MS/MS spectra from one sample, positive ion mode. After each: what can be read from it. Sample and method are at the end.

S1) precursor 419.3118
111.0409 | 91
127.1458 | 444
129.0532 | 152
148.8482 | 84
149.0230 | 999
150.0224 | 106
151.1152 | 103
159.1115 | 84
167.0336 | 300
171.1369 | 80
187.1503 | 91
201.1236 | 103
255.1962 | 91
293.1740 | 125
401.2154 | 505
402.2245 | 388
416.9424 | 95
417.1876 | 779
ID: Likely formula C26H42O4 ([M+H]+, ion C26H43O4+). A better scan would help confirm this. Eluted at 8.9 min.

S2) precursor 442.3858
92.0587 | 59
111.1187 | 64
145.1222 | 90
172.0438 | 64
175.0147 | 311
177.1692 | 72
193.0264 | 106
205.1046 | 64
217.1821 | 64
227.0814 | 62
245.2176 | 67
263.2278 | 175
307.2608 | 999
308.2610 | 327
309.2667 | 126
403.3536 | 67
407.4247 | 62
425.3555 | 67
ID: Tentative composition C26H52NO4+. A better scan would help confirm this. Much of the strong signal is not assigned to this ion. Eluted at 8.8 min.

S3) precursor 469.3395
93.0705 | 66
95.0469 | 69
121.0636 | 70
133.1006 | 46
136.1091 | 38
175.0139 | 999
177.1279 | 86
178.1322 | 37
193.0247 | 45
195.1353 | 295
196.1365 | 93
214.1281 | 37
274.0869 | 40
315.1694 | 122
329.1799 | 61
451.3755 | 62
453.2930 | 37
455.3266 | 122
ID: Tentative composition C27H50O4P+. Eluted at 9.0 min.

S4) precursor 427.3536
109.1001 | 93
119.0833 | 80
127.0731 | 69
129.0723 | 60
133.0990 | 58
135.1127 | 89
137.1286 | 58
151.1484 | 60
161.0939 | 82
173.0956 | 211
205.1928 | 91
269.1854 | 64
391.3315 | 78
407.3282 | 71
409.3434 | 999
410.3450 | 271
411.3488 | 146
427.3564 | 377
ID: Losses from the precursor: H2O to 409.3434. Tentative composition C29H47O2+. A better scan would help confirm this. Eluted at 8.8 min.

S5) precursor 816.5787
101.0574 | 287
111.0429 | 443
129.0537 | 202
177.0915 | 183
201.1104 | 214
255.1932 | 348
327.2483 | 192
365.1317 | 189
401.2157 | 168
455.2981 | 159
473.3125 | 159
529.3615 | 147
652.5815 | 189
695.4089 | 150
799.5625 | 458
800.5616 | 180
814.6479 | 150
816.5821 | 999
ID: Tentative composition C44H82NO12+. A better scan would help confirm this. Eluted at 9.1 min.

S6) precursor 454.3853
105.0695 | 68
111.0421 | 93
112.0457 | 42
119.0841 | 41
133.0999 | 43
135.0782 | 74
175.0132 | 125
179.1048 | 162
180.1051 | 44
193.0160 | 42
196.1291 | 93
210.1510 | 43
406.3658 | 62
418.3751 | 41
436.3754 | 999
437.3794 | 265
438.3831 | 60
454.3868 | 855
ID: Losses from the precursor: H2O to 436.3754. Tentative composition C27H52NO4+. A better scan would help confirm this. Eluted at 8.7 min.

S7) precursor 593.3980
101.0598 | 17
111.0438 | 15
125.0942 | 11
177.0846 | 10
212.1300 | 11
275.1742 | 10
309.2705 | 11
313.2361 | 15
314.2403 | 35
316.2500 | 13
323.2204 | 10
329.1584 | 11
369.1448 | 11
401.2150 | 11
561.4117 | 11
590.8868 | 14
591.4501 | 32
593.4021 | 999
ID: Composition C32H58NaO8+; not identified further. Another ion of the same compound would help confirm this. Eluted at 8.7 min.

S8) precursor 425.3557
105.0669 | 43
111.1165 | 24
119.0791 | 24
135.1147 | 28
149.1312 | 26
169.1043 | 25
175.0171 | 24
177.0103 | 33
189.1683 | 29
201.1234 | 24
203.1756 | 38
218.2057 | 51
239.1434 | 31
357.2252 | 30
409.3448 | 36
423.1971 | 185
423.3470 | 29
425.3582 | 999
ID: Tentative composition C24H50NaO4+. Another ion of the same compound would help confirm this. Eluted at 8.7 min.

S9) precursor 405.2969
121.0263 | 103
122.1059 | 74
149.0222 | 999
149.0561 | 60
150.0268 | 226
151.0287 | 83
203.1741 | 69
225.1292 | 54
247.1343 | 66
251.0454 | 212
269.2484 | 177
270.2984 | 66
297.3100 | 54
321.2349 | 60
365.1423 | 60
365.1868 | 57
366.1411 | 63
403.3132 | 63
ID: Tentatively 2-O-(6-methylheptyl) 1-O-nonyl benzene-1,2-dicarboxylate, CCCCCCCCCOC(=O)c1ccccc1C(=O)OCCCCCC(C)C or a related isomer (C25H40O4, [M+H]+). Likely class: Benzene and substituted derivatives. A better scan would help confirm this. Eluted at 8.8 min.

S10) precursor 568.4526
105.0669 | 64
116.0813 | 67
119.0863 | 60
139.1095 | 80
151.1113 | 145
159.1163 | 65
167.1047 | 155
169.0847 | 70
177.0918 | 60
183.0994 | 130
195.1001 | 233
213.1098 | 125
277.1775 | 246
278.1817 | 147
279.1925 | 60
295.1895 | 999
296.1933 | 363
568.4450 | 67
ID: Likely formula C33H58O6 ([M+NH4]+, ion C33H62NO6+). A better scan would help confirm this. Eluted at 8.8 min.

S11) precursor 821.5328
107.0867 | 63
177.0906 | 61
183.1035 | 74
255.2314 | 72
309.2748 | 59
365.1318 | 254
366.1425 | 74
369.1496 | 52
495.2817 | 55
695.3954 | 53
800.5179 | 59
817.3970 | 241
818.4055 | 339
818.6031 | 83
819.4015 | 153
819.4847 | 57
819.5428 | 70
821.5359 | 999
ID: Tentative composition C44H78NaO12+. Another ion of the same compound would help confirm this. Eluted at 9.0 min.

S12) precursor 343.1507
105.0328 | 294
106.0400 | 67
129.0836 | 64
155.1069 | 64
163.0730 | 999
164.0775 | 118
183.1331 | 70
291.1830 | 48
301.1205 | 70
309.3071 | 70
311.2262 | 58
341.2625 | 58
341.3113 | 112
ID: [M+H]+ of C20H22O5; best candidate, uncertain: Di(propylene glycol) dibenzoate, CC(COCC(C)OC(=O)c1ccccc1)OC(=O)c1ccccc1. A better scan would help confirm this. Eluted at 8.8 min.
Chance of each structure for C20H22O5 [M+H]+: Di(propylene glycol) dibenzoate, CC(COCC(C)OC(=O)c1ccccc1)OC(=O)c1ccccc1, p=0.65 | 3-(3-benzoyloxypropoxy)propyl benzoate, O=C(OCCCOCCCOC(=O)c1ccccc1)c1ccccc1, p=0.08 | 2-(2-benzoyloxypropoxy)propyl benzoate, CC(COC(=O)c1ccccc1)OCC(C)OC(=O)c1ccccc1, p=0.05 | something else, p=0.22

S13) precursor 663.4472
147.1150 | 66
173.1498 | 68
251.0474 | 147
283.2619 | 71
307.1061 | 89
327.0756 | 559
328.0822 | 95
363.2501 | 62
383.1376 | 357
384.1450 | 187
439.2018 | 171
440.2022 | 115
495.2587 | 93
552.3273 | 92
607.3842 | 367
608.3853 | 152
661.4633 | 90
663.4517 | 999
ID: Losses from the precursor: C4H8 to 607.3842. Tentative composition C42H64O4P+. Likely class: Organic phosphoric acids and derivatives. Eluted at 9.0 min.

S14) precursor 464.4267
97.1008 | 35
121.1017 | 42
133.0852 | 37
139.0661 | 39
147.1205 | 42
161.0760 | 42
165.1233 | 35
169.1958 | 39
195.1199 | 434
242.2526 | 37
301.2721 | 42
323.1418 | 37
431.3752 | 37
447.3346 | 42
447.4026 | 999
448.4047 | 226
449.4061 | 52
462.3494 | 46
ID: Tentatively 2-[2-[2-(2-octadecoxyethoxy)ethoxy]ethoxy]ethanol, CCCCCCCCCCCCCCCCCCOCCOCCOCCOCCO or a related isomer (C26H54O5, [M+NH4]+). Eluted at 8.7 min.
Chance of each structure for C26H54O5 [M+NH4]+: 2-[2-[2-(2-octadecoxyethoxy)ethoxy]ethoxy]ethanol, CCCCCCCCCCCCCCCCCCOCCOCCOCCOCCO, p=0.60 | something else, p=0.40

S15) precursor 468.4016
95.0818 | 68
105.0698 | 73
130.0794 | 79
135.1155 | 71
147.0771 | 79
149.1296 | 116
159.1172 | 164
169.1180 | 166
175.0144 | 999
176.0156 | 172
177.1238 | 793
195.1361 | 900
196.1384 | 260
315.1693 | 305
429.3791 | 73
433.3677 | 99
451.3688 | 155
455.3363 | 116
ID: Tentative composition C28H54NO4+. A better scan would help confirm this. Much of the strong signal is not assigned to this ion. Eluted at 9.0 min.

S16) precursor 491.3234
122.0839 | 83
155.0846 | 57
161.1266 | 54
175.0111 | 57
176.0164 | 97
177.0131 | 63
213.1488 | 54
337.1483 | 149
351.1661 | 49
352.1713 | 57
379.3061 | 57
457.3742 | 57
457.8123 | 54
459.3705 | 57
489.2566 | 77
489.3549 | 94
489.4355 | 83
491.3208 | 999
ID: Tentative composition C27H49NaO4P+. Another ion of the same compound would help confirm this. Eluted at 9.0 min.

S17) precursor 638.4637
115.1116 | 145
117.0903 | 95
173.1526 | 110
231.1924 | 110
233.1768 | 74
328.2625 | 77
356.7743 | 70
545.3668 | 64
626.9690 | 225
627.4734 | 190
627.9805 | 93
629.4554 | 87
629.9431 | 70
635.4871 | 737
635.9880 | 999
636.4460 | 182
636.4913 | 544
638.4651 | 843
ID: Tentative composition C34H65NNaO8+. Another ion of the same compound would help confirm this. Eluted at 9.1 min.

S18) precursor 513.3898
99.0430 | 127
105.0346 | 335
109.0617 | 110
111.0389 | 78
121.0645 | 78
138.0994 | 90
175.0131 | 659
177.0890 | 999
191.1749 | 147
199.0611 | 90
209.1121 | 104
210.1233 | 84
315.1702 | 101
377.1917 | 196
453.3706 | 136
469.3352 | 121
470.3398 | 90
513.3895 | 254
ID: Losses from the precursor: C2H4O2 to 453.3706. Tentative composition C33H53O4+. A better scan would help confirm this. Eluted at 9.1 min.
Chance of each structure for C33H52O4 [M+H]+: COC(=O)C12CCC(C)C(C)C1C1=CCC3C4(C)CCC(OC(C)=O)C(C)(C)C4CCC3(C)C1(C)CC2, p=0.12 | COC(=O)C12CCC(C)(C)CC1C1=CCC3C4(C)CCC(OC(C)=O)C(C)(C)C4CCC3(C)C1(C)CC2, p=0.12 | COC(=O)C12CCC(C)(C)CC1C1=CCC3C4(C)CCC5(OCCO5)C(C)(C)C4CCC3(C)C1(C)CC2, p=0.03 | something else, p=0.73

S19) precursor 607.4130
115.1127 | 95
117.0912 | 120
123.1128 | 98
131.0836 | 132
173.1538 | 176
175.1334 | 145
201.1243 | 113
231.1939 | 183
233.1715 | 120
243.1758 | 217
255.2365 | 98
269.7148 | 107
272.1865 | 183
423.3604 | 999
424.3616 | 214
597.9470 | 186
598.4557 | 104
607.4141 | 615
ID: Tentative composition C33H60NaO8+. Another ion of the same compound would help confirm this. Eluted at 8.9 min.

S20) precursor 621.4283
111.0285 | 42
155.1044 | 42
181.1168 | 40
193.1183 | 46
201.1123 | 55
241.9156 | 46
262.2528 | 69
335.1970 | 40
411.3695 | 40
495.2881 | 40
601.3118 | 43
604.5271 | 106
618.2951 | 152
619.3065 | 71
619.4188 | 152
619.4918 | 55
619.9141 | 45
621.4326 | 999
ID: Composition C34H62NaO8+; not identified further. Another ion of the same compound would help confirm this. Eluted at 8.9 min.

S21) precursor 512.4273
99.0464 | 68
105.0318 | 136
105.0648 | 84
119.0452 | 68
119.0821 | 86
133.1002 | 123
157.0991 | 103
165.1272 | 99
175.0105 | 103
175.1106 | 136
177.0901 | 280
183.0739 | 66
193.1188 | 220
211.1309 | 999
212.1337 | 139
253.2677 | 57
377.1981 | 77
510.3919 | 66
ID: Tentative composition C30H58NO5+. Eluted at 9.0 min.

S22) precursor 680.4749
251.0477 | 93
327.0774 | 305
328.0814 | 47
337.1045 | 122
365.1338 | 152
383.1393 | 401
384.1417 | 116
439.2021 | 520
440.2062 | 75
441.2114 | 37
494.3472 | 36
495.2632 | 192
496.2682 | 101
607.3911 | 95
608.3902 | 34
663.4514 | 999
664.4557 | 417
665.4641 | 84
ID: Losses from the precursor: NH3 to 663.4514. [M+NH4]+ of C42H63O4P; best candidate, uncertain: Tris(2,4-di-tert-butylphenyl)phosphate, CC(C)(C)c1ccc(OP(=O)(Oc2ccc(C(C)(C)C)cc2C(C)(C)C)Oc2ccc(C(C)(C)C)cc2C(C)(C)C)c(C(C)(C)C)c1. A better scan would help confirm this. Eluted at 9.0 min.
Chance of each structure for C42H63O4P [M+NH4]+: Tris(2,4-di-tert-butylphenyl)phosphate, CC(C)(C)c1ccc(OP(=O)(Oc2ccc(C(C)(C)C)cc2C(C)(C)C)Oc2ccc(C(C)(C)C)cc2C(C)(C)C)c(C(C)(C)C)c1, p=0.64 | something else, p=0.36

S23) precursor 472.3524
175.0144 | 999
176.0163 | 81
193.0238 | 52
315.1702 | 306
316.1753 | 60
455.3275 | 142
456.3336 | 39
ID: Losses from the precursor: NH3 to 455.3275. Tentative composition C26H51NO4P+. Eluted at 8.9 min.
Chance of each structure for C26H47O4P [M+NH4]+: bis(8-methylnonyl) phenyl phosphate, CC(C)CCCCCCCOP(=O)(OCCCCCCCC(C)C)Oc1ccccc1, p=0.38 | something else, p=0.62

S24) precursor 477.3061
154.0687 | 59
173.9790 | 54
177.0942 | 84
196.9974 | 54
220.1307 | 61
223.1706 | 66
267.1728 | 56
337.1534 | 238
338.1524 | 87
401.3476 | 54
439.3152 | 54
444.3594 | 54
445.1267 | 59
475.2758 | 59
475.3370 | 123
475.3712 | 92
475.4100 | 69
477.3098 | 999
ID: Composition C26H47NaO4P+; not identified further. A better scan would help confirm this. Eluted at 8.8 min.

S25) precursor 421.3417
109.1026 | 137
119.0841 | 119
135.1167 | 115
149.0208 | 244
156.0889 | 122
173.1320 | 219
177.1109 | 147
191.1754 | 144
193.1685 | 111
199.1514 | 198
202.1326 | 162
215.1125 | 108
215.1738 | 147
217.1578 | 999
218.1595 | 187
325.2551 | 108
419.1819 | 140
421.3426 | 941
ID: Tentative composition C30H45O+. A better scan would help confirm this. Eluted at 8.8 min.

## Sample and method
Organism or sample type: Homo sapiens
MS platform: maXis
Study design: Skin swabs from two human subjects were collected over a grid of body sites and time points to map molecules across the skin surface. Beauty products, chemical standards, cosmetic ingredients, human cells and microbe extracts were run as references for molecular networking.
Material: skin swab
Data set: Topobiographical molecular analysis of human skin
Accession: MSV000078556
